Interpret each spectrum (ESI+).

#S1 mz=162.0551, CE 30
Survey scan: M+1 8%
- vs (above 50% of base peak): 118.065 [C8H8N+ loss of CO2] 162.055 [C9H8NO2+ (precursor)]
- m (5-20%): 144.045 [C9H6NO+ loss of H2O]
- w (below 5%): 134.060
Assignment: Likely Indole-3-carboxylic acid, O=C(O)c1c[nH]c2ccccc12 or a close isomer (C9H7NO2, [M+H]+). Estimated probability 0.77. Eluted at 4.1 min.

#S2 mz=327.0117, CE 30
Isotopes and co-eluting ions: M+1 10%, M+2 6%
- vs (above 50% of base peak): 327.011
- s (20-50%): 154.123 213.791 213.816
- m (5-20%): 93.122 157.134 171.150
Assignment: The ion is C11H12KO9+. This ion alone may not settle the call. Eluted at 4.1 min.

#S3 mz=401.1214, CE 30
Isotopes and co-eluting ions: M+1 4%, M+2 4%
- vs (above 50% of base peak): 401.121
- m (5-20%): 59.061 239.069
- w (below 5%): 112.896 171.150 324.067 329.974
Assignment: Ion formula probably C19H22NaO8+. A better scan would help confirm this. Eluted at 4.1 min.

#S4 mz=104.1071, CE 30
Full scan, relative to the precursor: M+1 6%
- vs (above 50% of base peak): 104.107 [C5H14NO+ (precursor)]
- s (20-50%): 60.081 [C3H10N+ protonated trimethylamine] 62.929
- w (below 5%): 58.065 [C3H8N+ dimethyliminium]
Assignment: Likely Choline, C[N+](C)(C)CCO (C5H14NO, [M]+). Class: Organonitrogen compounds. Estimated probability 0.81. Eluted at 4.1 min.
Chance of each structure for C5H14NO [M]+: Choline, C[N+](C)(C)CCO: 81%; none of these: 19%

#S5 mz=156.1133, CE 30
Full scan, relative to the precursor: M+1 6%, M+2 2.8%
- vs (above 50% of base peak): 111.092 [C6H11N2+ loss of CH3NO]
- m (5-20%): 69.070 [C5H9+ loss of C2H5N3O] 83.086 [C6H11+ loss of CH3N3O] 84.081 [C5H10N+ loss of C2H4N2O] 112.076 [C6H10NO+ loss of CH4N2] 128.107 139.076 156.113 [C7H14N3O+ (precursor)]
- w (below 5%): 55.055 86.097 [C5H12N+ loss of C2H2N2O] 93.070 110.097
Assignment: Likely formula C7H13N3O ([M+H]+, ion C7H14N3O+). Estimated probability 0.72. Eluted at 4.1 min.

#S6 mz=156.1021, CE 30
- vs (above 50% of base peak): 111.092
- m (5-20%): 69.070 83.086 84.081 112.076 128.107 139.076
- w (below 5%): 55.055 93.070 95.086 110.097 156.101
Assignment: The ion is C8H14NO2+. Much of the strong signal is not assigned to this ion. The spectrum may be mixed. Eluted at 4.2 min.

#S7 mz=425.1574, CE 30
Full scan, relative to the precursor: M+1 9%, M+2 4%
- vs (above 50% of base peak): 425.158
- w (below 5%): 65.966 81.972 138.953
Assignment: The ion is C19H30KO8+. This ion alone may not settle the call. Eluted at 4.2 min.

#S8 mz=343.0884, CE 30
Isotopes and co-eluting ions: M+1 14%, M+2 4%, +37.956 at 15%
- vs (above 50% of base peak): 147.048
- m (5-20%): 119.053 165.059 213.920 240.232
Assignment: Candidate ion formulas, none certain: C12H23O7S2+ 0.26. Eluted at 4.2 min.

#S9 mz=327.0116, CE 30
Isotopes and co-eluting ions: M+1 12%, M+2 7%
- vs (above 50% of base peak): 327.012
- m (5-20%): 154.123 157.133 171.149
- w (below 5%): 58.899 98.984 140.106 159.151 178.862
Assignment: The ion is C11H12KO9+. This ion alone may not settle the call. Eluted at 4.2 min.

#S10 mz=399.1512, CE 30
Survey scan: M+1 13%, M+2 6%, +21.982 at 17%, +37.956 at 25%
- vs (above 50% of base peak): 203.110 [C10H19O2S+ loss of C6H12O5S]
- m (5-20%): 69.070 [C5H9+] 175.115 [C9H19OS+]
- w (below 5%): 95.086 [C7H11+] 111.117 137.096 139.112 237.097
Assignment: Ion formula probably C16H31O7S2+. Estimated probability 0.51. Eluted at 4.2 min.

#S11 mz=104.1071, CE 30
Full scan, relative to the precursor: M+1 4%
- vs (above 50% of base peak): 104.107 [C5H14NO+ (precursor)]
- s (20-50%): 60.081 [C3H10N+ protonated trimethylamine] 62.929
- w (below 5%): 58.066 [C3H8N+ dimethyliminium]
Assignment: Likely Choline, C[N+](C)(C)CCO (C5H14NO, [M]+). Estimated probability 0.81. Eluted at 4.2 min.
Chance of each structure for C5H14NO [M]+: Choline, C[N+](C)(C)CCO: 81%; none of these: 19%

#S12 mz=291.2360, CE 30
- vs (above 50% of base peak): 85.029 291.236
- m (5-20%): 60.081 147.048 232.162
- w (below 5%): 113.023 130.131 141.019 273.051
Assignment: Fragments with one fitting formula: 85.029 C4H5O2+, 60.081 C3H10N+. Possible markers: 85.029 (the acylcarnitine marker). The spectrum may be mixed. Eluted at 4.2 min.

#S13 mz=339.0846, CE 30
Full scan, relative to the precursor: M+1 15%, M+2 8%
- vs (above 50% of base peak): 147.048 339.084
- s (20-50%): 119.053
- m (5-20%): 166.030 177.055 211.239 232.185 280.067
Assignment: The ion is C14H20KO7+. This ion alone may not settle the call. Eluted at 4.2 min.

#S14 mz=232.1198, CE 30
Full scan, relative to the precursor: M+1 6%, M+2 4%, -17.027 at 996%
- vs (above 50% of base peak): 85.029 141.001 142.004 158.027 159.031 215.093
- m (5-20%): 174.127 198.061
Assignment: Precursor loses NH3 to 215.093. Fragments with one fitting formula: 85.029 C4H5O2+. Eluted at 4.2 min.

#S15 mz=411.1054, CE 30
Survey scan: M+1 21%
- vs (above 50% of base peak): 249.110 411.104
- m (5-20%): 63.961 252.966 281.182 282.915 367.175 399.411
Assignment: The ion is C17H24KO9+. This ion alone may not settle the call. Eluted at 4.2 min.

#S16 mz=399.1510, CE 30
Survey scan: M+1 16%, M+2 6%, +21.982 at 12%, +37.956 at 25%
- vs (above 50% of base peak): 203.110 [C10H19O2S+ loss of C6H12O5S]
- m (5-20%): 69.070 [C5H9+] 175.115 [C9H19OS+]
- w (below 5%): 95.086 [C7H11+] 111.117 121.101 [C9H13+] 137.096 139.112 [C9H15O+] 237.098 [C10H21O2S2+ loss of C6H10O5]
Assignment: Ion formula probably C16H31O7S2+. Estimated probability 0.51. Eluted at 4.3 min.

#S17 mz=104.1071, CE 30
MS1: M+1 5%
- vs (above 50% of base peak): 104.107 [C5H14NO+ (precursor)]
- s (20-50%): 60.081 [C3H10N+ protonated trimethylamine]
- m (5-20%): 62.929
- w (below 5%): 58.066 [C3H8N+ dimethyliminium]
Assignment: Likely Choline, C[N+](C)(C)CCO (C5H14NO, [M]+). Estimated probability 0.81. Eluted at 4.3 min.
Chance of each structure for C5H14NO [M]+: Choline, C[N+](C)(C)CCO: 81%; none of these: 19%

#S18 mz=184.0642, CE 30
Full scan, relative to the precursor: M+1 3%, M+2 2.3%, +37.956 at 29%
- vs (above 50% of base peak): 104.107 [C5H14NO+ loss of SO3] 184.064 [C5H14NO4S+ (precursor)]
- m (5-20%): 166.050
- w (below 5%): 86.097 [C5H12N+ loss of H2O4S] 148.039
Assignment: Ion formula probably C5H14NO4S+. Estimated probability 0.67. Eluted at 4.3 min.
Chance of each structure for C5H13NO4S [M+H]+: choline sulfate, C[N+](C)(C)CCOS(=O)(=O)[O-]: 27%; CCCNCCOS(=O)(=O)O (in silico): 9%; none of these: 64%

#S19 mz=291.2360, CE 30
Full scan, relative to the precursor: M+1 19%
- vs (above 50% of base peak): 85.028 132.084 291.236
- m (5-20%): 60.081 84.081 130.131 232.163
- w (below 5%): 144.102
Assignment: Precursor loses C3H9N to 232.163. Fragments with one fitting formula: 85.028 C4H5O2+, 84.081 C5H10N+, 60.081 C3H10N+. Possible markers: 85.028 (the acylcarnitine marker), 84.081 (lysine or pipecolate immonium). Eluted at 4.3 min.

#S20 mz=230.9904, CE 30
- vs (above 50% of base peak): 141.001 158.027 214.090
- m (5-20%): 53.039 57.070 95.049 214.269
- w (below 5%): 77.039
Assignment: Unassigned. The spectrum may be mixed. Eluted at 4.3 min.

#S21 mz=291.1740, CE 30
- vs (above 50% of base peak): 85.028 [C4H5O2+] 132.084 [C6H14NS+ loss of C7H13NO3]
- s (20-50%): 84.081 [C5H10N+] 291.176 [C13H27N2O3S+ (precursor)]
- m (5-20%): 60.081 [C3H10N+] 130.131 232.162
Assignment: Likely formula C13H26N2O3S ([M+H]+, ion C13H27N2O3S+). A better scan would help confirm this. Estimated probability 0.93. The spectrum may be mixed. Eluted at 4.3 min.

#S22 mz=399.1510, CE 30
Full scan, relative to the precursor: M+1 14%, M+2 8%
- vs (above 50% of base peak): 203.110 [C10H19O2S+ loss of C6H12O5S]
- s (20-50%): 69.070 [C5H9+]
- m (5-20%): 139.112 [C9H15O+] 175.115 [C9H19OS+]
- w (below 5%): 85.028 95.086 [C7H11+] 109.101 111.117 [C8H15+] 121.101 [C9H13+] 137.096 160.076 176.071 237.097
Assignment: Ion formula probably C16H31O7S2+. Estimated probability 0.51. Eluted at 4.3 min.

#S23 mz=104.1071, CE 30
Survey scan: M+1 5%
- vs (above 50% of base peak): 104.107 [C5H14NO+ (precursor)]
- s (20-50%): 60.081 [C3H10N+ protonated trimethylamine]
- m (5-20%): 62.929
- w (below 5%): 58.066 [C3H8N+ dimethyliminium]
Assignment: Likely Choline, C[N+](C)(C)CCO (C5H14NO, [M]+). Class: Organonitrogen compounds. Estimated probability 0.81. Eluted at 4.3 min.
Chance of each structure for C5H14NO [M]+: Choline, C[N+](C)(C)CCO: 81%; none of these: 19%

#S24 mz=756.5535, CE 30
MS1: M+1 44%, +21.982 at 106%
- vs (above 50% of base peak): 184.073 [C5H15NO4P+]
- m (5-20%): 86.096 [C5H12N+]
- w (below 5%): 125.000 [C2H6O4P+] 756.554 [C42H79NO8P+ (precursor)]
Assignment: Likely formula C42H78NO8P ([M+H]+, ion C42H79NO8P+). Estimated probability 0.93. Eluted at 4.3 min.

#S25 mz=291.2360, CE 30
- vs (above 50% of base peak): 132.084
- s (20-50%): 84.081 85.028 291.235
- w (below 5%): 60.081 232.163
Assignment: Fragments with one fitting formula: 85.028 C4H5O2+, 84.081 C5H10N+. Possible markers: 85.028 (the acylcarnitine marker), 84.081 (lysine or pipecolate immonium). The spectrum may be mixed. Eluted at 4.3 min.

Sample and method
Species: Arabidopsis thaliana
Instrument: Thermo Q Exactive HF hybrid Orbitrap
Material: plant tissue
Method: HILIC amide, positive mode
Project: Arabidopsis Nit1 knockout metabolomics
Accession: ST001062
